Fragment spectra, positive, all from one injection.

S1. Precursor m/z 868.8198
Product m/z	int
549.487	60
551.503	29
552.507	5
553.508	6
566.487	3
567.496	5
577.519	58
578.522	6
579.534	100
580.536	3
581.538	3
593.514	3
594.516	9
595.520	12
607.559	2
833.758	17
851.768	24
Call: Tentative composition C54H108NO6+. The selected precursor is its M+2 isotope peak. Retention time: 9.7 min.

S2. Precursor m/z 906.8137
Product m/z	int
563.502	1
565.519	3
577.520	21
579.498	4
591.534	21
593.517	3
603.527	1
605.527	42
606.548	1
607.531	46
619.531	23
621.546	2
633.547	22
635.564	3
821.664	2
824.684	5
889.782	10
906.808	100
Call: Tentative composition C56H108NO7+. Retention time: 9.9 min.
Peaks: 565.519 C36H69O4+; 577.520 C37H69O4+; 579.498 C36H67O5+; 591.534 C38H71O4+; 593.517 C37H69O5+; 607.531 C38H71O5+; 619.531 C39H71O5+; 633.547 C40H73O5+; 635.564 C40H75O5+; 906.808 C56H108NO7+ (precursor)

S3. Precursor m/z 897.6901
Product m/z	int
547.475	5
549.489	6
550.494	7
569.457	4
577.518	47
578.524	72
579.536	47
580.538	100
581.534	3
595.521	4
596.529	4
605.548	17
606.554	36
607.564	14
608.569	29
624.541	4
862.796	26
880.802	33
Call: Ion formula C57H94NaO6+; adduct and structure open. Another ion of the same compound would help confirm this. Retention time: 9.9 min.

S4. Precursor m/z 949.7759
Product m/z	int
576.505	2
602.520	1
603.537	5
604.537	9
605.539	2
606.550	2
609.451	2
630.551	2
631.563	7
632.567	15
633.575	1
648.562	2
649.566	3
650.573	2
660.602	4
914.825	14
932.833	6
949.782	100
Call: Tentative composition C59H106NaO7+. Another ion of the same compound would help confirm this. Retention time: 10.0 min.

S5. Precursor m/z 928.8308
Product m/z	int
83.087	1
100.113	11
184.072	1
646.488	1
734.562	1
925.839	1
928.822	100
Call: By mass alone: 100.113 C6H14N+, 83.087 C6H11+. No formula scored well. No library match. Retention time: 10.3 min.

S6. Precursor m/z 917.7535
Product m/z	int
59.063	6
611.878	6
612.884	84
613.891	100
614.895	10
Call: Ion formula C58H102NaO6+; adduct and structure open. Another ion of the same compound would help confirm this. Retention time: 10.5 min.

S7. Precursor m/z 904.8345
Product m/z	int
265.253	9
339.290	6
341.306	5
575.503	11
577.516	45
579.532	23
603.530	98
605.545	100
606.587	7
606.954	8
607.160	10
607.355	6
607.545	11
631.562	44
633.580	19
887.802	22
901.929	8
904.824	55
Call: Tentative composition C57H110NO6+. Another ion of the same compound would help confirm this. Retention time: 10.9 min.

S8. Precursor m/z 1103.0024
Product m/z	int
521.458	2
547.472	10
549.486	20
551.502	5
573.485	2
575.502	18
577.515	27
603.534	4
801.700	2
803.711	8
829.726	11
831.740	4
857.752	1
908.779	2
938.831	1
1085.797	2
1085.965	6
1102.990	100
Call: Tentative composition C69H132NO8+. Retention time: 11.2 min.

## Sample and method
Organism or sample type: Homo sapiens
Run details: method: positive mode QTOF; material: cultured liver cells; strain: Huh-7
Dataset: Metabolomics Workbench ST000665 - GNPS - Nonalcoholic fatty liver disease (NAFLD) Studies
